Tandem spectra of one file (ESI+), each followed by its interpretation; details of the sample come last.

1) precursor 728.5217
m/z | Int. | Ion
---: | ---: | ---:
79.0544 | 8 | C6H7+
81.0700 | 36 | C6H9+
93.0700 | 12 | C7H9+
95.0855 | 34 | C7H11+
107.0855 | 8 | C8H11+
109.1012 | 16 | C8H13+
121.1011 | 9 | C9H13+
123.1168 | 10 | C9H15+
133.1011 | 8 | C10H13+
169.0261 | 12 | C4H10O5P+
263.2366 | 8 | C18H31O+
599.5034 | 100 | C39H67O4+
600.5068 | 52 | 
601.5120 | 11 | 
Identity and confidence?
[M+NH4]+ of C40H71O8P; probably CCCCCC=CCC=CCCCCCCCC(=O)OCC(COP(=O)(O)OC)OC(=O)CCCCCCCC=CCC=CCCCCC or a near isomer. tR 417 s.
Ranked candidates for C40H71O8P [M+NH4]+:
  CCCCCC=CCC=CCCCCCCCC(=O)OCC(COP(=O)(O)OC)OC(=O)CCCCCCCC=CCC=CCCCCC, p=0.72
  CCC=CCC=CCC=CCCCCCCCCCC(=O)OC(COC(=O)CCCCCCCC=CCCCCCC)COP(=O)(O)OC, p=0.03
  other, p=0.25

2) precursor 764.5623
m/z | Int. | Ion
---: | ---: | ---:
81.0705 | 1 | C6H9+
89.0603 | 1 | 
95.0865 | 2 | C7H11+
102.0686 | 3 | 
109.1020 | 1 | C8H13+
117.0925 | 2 | 
124.0818 | 2 | 
133.0869 | 1 | 
447.3534 | 1 | 
482.3196 | 3 | 
575.5065 | 5 | 
576.5153 | 2 | C40H66NO+
577.5245 | 1 | C40H67NO+•
764.5643 | 100 | C42H79NNaO9+ precursor
Which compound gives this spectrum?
Tentatively the lipid HexCer 36:2;O3 (C42H79NO9, [M+Na]+). A better scan would help confirm this. tR 417 s.

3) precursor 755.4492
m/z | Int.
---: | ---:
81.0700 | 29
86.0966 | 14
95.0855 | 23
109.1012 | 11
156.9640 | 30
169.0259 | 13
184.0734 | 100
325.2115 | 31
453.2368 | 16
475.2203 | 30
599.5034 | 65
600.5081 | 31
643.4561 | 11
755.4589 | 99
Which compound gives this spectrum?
Low-mass fragments fit 109.1012 C8H13+, 95.0855 C7H11+, 86.0966 C5H12N+, 81.0700 C6H9+. tR 418 s.

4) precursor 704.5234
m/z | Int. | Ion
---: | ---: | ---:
81.0701 | 26 | C6H9+
83.0857 | 11 | C6H11+
85.1013 | 8 | C6H13+
93.0701 | 6 | C7H9+
95.0856 | 28 | C7H11+
97.1014 | 6 | C7H13+
109.1012 | 16 | C8H13+
121.1013 | 6 | C9H13+
123.1168 | 8 | C9H15+
169.0261 | 12 | C4H10O5P+
574.4915 | 8 | 
575.5034 | 100 | C37H67O4+
576.5073 | 48 | 
577.5124 | 10 | 
Identity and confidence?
Likely formula C38H71O8P ([M+NH4]+, ion C38H75NO8P+). tR 418 s.
Ranked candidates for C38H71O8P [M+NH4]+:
  CCCCCC=CCC=CCCCCCCCC(=O)OC(COC(=O)CCCCCCCCCCCCCCC)COP(=O)(O)OC, p=0.30
  CCCCCC=CCC=CCCCCCCCC(=O)OCC(COP(=O)(O)OC)OC(=O)CCCCCCCCCCCCCCC (in silico), p=0.04
  other, p=0.66

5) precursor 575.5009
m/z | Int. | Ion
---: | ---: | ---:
79.0551 | 11 | C6H7+
81.0700 | 69 | C6H9+
83.0856 | 27 | C6H11+
85.1013 | 22 | C6H13+
93.0708 | 17 | C7H9+
95.0856 | 72 | C7H11+
97.1012 | 20 | C7H13+
107.0867 | 12 | 
109.1014 | 46 | C8H13+
119.0869 | 15 | 
121.1027 | 12 | 
123.1182 | 17 | 
263.2410 | 10 | 
575.5035 | 100 | C37H67O4+ precursor
Which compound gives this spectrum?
Ion formula probably C37H67O4+. The call may need more than this one scan. tR 420 s.

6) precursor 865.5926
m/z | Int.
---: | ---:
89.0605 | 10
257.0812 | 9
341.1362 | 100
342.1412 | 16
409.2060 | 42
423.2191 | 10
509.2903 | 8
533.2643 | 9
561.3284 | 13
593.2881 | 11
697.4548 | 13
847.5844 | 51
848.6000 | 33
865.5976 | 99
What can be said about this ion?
Neutral losses: H2O to 847.5844. Low-mass fragments fit 89.0605 C4H9O2+. tR 420 s.

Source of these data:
Species: Zea mays
Instrument: Q-Exactive
Preparation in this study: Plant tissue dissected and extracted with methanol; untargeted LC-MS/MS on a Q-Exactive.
Extract: methanol
Treatment: untreated control
Material: corn plant tissue
Project: Corn-Bacillus Interaction V
